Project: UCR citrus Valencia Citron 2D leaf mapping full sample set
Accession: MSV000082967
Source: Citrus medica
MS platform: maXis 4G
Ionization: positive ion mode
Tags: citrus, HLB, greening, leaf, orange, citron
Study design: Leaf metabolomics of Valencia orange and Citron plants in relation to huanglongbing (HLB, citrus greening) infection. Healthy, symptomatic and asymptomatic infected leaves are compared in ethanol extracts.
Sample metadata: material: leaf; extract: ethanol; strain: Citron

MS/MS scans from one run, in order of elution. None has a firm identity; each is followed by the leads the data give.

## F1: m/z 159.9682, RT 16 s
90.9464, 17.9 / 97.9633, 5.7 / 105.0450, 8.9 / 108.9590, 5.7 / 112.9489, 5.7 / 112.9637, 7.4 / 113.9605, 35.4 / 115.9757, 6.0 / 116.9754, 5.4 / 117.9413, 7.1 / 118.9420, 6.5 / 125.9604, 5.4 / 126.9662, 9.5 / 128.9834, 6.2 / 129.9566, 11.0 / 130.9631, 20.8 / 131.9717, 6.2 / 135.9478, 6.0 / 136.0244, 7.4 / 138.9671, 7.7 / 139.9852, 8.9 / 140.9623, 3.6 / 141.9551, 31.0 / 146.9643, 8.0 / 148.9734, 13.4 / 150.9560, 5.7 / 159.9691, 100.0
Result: Mass differences fit CO to 131.9717, CH2O to 129.9566. Formula: undetermined. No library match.

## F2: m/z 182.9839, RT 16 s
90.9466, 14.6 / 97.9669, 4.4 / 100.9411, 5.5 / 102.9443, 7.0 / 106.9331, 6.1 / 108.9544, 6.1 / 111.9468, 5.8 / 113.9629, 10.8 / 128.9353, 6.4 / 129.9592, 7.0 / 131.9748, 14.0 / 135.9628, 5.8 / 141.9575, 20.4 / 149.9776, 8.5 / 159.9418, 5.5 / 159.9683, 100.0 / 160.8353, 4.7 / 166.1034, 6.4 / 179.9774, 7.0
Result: Likely inorganic or metal-containing ion. Confidence 0.80.

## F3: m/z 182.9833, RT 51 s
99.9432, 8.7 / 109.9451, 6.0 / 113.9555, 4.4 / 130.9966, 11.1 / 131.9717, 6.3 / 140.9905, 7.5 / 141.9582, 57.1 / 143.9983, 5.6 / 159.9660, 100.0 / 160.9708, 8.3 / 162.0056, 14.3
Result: Likely inorganic or metal-containing ion. Confidence 0.80.
